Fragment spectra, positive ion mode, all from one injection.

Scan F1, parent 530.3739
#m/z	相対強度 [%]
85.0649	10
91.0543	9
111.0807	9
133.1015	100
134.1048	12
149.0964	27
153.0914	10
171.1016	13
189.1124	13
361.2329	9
Fragments with one fitting formula: 171.1016 C9H15O3+, 153.0914 C9H13O2+, 149.0964 C10H13O+, 133.1015 C10H13+, 111.0807 C7H11O+, 91.0543 C7H7+, 85.0649 C5H9O+. Retention 376 s.

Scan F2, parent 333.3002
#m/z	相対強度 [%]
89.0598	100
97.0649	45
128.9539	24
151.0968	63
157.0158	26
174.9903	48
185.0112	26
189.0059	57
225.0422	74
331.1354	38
Tentatively 2-[2-(2-tridecoxyethoxy)ethoxy]ethanol, CCCCCCCCCCCCCOCCOCCOCCO or a related isomer (C19H40O4, [M+H]+). Retention 377 s.

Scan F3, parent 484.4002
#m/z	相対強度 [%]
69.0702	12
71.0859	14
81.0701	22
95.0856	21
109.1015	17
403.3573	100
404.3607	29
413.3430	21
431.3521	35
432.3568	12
Ion C28H54NO5+, likely [M+NH4]+ of C28H50O5; structure open. Retention 380 s.
Peak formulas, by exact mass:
- 431.3521: C28H47O3+
- 413.3430: C28H45O2+
- 403.3573: C27H47O2+
- 109.1015: C8H13+
- 95.0856: C7H11+
- 81.0701: C6H9+
- 71.0859: C5H11+
- 69.0702: C5H9+

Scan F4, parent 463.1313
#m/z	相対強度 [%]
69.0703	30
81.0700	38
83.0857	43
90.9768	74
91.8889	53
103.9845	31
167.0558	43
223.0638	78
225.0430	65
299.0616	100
Tentative composition C23H22F3N2O3S+. A better scan would help confirm this. Retention 380 s.
Peak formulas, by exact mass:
- 299.0616: C16H13NO3S+•
- 83.0857: C6H11+
- 81.0700: C6H9+
- 69.0703: C5H9+

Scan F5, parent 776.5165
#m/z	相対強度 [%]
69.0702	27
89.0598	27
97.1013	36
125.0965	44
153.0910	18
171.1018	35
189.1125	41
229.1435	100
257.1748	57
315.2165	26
Ion C40H74NO13+, likely [M+NH4]+ of C40H70O13; structure open. Retention 378 s.
Peak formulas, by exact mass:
- 315.2165: C17H31O5+
- 257.1748: C14H25O4+
- 229.1435: C12H21O4+
- 189.1125: C9H17O4+
- 171.1018: C9H15O3+
- 153.0910: C9H13O2+
- 125.0965: C8H13O+
- 97.1013: C7H13+
- 89.0598: C4H9O2+
- 69.0702: C5H9+

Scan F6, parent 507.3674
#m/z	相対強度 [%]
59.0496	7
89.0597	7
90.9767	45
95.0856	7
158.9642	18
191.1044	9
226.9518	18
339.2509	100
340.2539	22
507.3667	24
Tentative composition C30H51O6+. This ion alone may not settle the call. Retention 378 s.

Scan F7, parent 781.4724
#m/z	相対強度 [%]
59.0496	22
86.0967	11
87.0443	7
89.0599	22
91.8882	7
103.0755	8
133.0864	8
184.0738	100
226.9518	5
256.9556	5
Fragments with one fitting formula: 133.0864 C6H13O3+, 103.0755 C5H11O2+, 89.0599 C4H9O2+, 87.0443 C4H7O2+, 86.0967 C5H12N+, 59.0496 C3H7O+. Retention 378 s.

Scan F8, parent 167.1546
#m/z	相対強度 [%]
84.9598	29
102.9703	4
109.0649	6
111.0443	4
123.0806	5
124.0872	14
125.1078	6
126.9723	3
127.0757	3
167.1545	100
Tentative composition C10H19N2+. This spectrum alone may not be enough to confirm it. Retention 379 s.

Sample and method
Organism or sample type: Homo sapiens
MS platform: Q Exactive
Study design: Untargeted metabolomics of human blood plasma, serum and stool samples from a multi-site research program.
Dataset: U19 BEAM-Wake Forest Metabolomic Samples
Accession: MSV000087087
